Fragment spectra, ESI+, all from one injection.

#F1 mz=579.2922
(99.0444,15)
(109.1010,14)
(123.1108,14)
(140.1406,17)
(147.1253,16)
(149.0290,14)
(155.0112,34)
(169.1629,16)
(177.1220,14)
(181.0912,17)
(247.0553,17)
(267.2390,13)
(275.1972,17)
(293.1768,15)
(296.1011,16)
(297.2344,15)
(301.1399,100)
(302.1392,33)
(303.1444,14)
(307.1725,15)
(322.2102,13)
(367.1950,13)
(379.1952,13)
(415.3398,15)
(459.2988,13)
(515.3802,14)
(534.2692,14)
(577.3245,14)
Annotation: Precursor loses CH3NO to 534.2692. By mass alone: 109.1010 C8H13+. Formula: undetermined. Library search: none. Retention 437 s.

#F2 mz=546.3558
(86.1024,8)
(89.0642,7)
(104.1069,29) = C5H14NO+
(105.1094,8)
(119.0861,6) = C9H11+
(121.0640,13) = C8H9O+
(124.0879,8)
(140.1503,7)
(146.9841,18) = C4H4O4P+
(147.9876,7)
(177.1276,7) = C12H17O+
(184.0774,7)
(220.0125,7)
(265.1379,9)
(266.1775,6)
(277.2185,11)
(291.2314,11) = C19H31O2+
(301.1441,12)
(331.2196,8)
(335.2657,7)
(341.3092,22) = C24H39N+•
(342.3066,13)
(375.1193,6)
(404.2266,7)
(487.2820,100) = C23H45NaO7P+ loss of C3H9N
(488.2838,22)
(540.4219,6)
(546.3547,12) = C26H54NNaO7P+ (precursor)
Annotation: Likely the lipid LPC 18:0 (C26H54NO7P, [M+Na]+). (p = 0.72). Retention 448 s.

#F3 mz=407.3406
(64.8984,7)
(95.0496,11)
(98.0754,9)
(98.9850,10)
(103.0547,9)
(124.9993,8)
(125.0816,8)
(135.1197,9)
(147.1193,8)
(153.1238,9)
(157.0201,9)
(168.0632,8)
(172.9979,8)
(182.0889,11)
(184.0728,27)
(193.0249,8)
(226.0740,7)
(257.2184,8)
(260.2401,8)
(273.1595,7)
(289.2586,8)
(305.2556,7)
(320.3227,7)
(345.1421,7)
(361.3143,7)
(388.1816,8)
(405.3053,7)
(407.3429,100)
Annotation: By mass alone: 103.0547 C8H7+, 95.0496 C6H7O+. Formula: undetermined. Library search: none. Retention 531 s.

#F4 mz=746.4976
(133.0508,11) = C8H7NO+•
(135.1214,11)
(137.1356,11)
(159.1149,10)
(184.0746,100)
(185.0794,17)
(263.2349,12) = C18H31O+
(273.3377,11)
(313.2809,15)
(314.2765,11)
(336.2730,12) = C17H38NO5+
(368.2555,10)
(385.2352,40)
(386.2473,12)
(387.2450,10)
(403.3239,15) = C29H41N+•
(406.3436,12)
(508.2891,13)
(603.5371,44)
(604.5374,36)
(605.4791,33) = C37H65O6+
(605.5406,34) = C38H71NO4+•
(606.4807,20) = C33H69NO6P+
(606.5583,17)
(607.4980,20)
(634.6260,10)
(728.5345,10)
(746.4985,18) = C39H73NO10P+ (precursor)
Annotation: Ion formula probably C39H73NO10P+. Likely class: Glycerophospholipids. (p = 0.74). Retention 561 s.

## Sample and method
MS platform: maXis
Run type: medium control
Study: Bicarbonate and Pseudomonas 3D
